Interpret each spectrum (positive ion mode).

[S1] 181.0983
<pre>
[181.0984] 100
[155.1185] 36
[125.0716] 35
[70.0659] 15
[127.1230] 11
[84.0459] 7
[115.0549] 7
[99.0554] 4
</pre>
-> Ion formula C9H13N2O2+; adduct and structure open. Confidence 0.99. Eluted at 186 s.
Assigned peaks: m/z 70.0659 C4H8N+ (C5H5NO2 lost); m/z 84.0459 C4H6NO+ (C5H7NO lost); m/z 99.0554 C4H7N2O+ (C5H6O lost); m/z 125.0716 C6H9N2O+ (C3H4O lost); m/z 181.0984 precursor

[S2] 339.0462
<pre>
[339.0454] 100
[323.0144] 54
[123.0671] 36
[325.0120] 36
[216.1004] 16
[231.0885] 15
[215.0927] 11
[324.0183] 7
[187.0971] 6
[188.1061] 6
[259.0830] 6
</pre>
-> Likely Brodimoprim, COc1cc(Cc2cnc(N)nc2N)cc(OC)c1Br (C13H15BrN4O2, [M+H]+). Likely class: Phenol ethers. Confidence 0.78. Eluted at 316 s.
Candidates for C13H15BrN4O2 [M+H]+, with the chance of each: Brodimoprim, COc1cc(Cc2cnc(N)nc2N)cc(OC)c1Br (0.78); COc1cc(Cc2cnc(N)nc2N)cc(Br)c1OC (0.12); none of these (0.10)
Assigned peaks: m/z 123.0671 C5H7N4+ (*Cc1cnc(N)nc1N); m/z 187.0971 C10H11N4+ (C3H5BrO2 lost); m/z 215.0927 C11H11N4O+ (C2H5BrO lost); m/z 231.0885 C11H11N4O2+ (C2H5Br lost); m/z 323.0144 C12H12BrN4O2+ (CH4 lost); m/z 339.0454 precursor

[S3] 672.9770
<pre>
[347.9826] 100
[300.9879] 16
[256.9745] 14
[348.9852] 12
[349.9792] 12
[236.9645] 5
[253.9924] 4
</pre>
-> Reads as inorganic or metal-containing ion. Confidence 0.80. Eluted at 318 s.

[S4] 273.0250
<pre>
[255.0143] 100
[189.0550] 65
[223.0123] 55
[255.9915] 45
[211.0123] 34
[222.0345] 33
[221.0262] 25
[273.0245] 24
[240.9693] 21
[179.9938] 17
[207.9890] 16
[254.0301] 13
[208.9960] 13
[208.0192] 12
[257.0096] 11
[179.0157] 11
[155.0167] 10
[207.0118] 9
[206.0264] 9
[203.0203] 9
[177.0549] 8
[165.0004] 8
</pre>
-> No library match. Candidate ion formulas, none certain: C11H13O4S2+ (score 0.32, explains 69%). Neutral losses: H2O to 255.0143. Eluted at 383 s.

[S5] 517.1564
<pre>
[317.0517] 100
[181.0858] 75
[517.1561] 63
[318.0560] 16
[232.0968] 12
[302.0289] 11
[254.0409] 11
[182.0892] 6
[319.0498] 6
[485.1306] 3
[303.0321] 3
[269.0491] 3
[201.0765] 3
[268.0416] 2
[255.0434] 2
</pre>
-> Ion C24H29N4O5S2+, likely [M+H]+ of C24H28N4O5S2; structure open. Confidence 0.70. Eluted at 451 s.
Assigned peaks: m/z 181.0858 C10H13O3+; m/z 517.1561 precursor

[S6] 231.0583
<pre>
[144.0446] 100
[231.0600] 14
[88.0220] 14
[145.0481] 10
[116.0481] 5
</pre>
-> [M+H]+ of C12H10N2OS; best candidate, uncertain: 3-(4,5-dihydro-1,3-thiazole-2-carbonyl)-1H-indole, O=C(C1=NCCS1)c1c[nH]c2ccccc12. Likely class: Indoles and derivatives. Confidence 0.56. Eluted at 458 s.
Candidates for C12H10N2OS [M+H]+, with the chance of each: 3-(4,5-dihydro-1,3-thiazole-2-carbonyl)-1H-indole, O=C(C1=NCCS1)c1c[nH]c2ccccc12 (0.56); none of these (0.44)
Assigned peaks: m/z 88.0220 C3H6NS+ (C9H5NO lost); m/z 144.0446 C9H6NO+ (C3H5NS lost); m/z 231.0600 precursor

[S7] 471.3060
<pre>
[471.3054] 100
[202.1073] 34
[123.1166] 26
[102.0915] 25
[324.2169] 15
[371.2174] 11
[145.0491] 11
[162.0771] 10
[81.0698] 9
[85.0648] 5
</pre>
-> Best ion formula, uncertain: C24H43N2O7+. A better scan would help confirm this. Confidence 0.75. Eluted at 466 s.
Assigned peaks: m/z 81.0698 C6H9+; m/z 85.0648 C5H9O+; m/z 102.0915 C5H12NO+; m/z 123.1166 C9H15+; m/z 145.0491 C6H9O4+; m/z 162.0771 C6H12NO4+; m/z 202.1073 C9H16NO4+; m/z 324.2169 C18H30NO4+ (C6H13NO3 lost); m/z 371.2174 C18H31N2O6+ (C6H12O lost); m/z 471.3054 precursor

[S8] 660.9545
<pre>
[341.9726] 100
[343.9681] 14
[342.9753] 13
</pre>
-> Reads as inorganic or metal-containing ion. Confidence 0.80. Eluted at 509 s.

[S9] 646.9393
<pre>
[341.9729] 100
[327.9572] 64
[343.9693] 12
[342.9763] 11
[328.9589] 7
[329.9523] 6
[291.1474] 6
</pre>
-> Reads as inorganic or metal-containing ion. Confidence 0.80. Eluted at 509 s.

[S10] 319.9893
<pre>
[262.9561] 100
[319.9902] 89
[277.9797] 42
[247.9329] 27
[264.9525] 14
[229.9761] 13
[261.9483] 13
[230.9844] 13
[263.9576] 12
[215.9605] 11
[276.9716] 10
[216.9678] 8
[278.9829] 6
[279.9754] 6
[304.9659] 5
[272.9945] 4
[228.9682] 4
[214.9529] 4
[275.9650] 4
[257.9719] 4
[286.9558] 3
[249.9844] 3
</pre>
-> Reads as inorganic or metal-containing ion. Confidence 0.80. Eluted at 518 s.

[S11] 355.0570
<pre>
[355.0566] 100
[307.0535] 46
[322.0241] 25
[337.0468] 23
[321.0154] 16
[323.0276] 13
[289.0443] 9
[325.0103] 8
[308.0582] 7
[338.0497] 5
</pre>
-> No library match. Candidate ion formulas, none certain: C19H16O3PS+ (score 0.17, explains 94%); C15H12N2NaO7+ (score 0.11, explains 93%). Neutral losses: H2O to 337.0468, CH4S to 307.0535. Eluted at 558 s.

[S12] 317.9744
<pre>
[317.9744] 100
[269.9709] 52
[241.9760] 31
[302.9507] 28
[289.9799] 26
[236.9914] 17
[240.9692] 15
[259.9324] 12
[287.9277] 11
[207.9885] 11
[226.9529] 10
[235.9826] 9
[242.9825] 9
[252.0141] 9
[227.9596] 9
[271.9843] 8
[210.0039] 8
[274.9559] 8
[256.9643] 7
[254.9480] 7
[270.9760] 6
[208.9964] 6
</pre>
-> Reads as inorganic or metal-containing ion. Confidence 0.80. Eluted at 576 s.

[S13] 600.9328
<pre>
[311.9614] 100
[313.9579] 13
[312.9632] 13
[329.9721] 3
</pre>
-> Reads as inorganic or metal-containing ion. Confidence 0.80. Eluted at 606 s.

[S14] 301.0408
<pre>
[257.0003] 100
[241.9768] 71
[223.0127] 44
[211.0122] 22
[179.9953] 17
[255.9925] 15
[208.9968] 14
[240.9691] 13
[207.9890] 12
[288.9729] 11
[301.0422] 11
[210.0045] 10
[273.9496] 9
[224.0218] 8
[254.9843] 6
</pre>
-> Likely iron adduct ion: FeC8H21O6S+. Confidence 0.65. Eluted at 655 s.

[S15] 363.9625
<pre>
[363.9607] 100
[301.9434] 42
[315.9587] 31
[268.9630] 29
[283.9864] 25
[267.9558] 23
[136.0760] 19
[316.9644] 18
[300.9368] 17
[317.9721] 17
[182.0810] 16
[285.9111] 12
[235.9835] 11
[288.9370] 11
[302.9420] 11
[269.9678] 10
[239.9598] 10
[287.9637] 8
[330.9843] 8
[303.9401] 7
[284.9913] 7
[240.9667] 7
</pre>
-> Reads as inorganic or metal-containing ion. Confidence 0.80. Eluted at 676 s.

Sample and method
Source: Burkholderia
Instrument: impact
Preparation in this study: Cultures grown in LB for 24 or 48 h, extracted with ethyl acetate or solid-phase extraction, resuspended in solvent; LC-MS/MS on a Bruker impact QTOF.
Strain: Burkholderia cenocepacia J2315
Extract: ethyl acetate
Time: 48 h
Medium: LB
Title: Burkholderia trimethoprim LB
MassIVE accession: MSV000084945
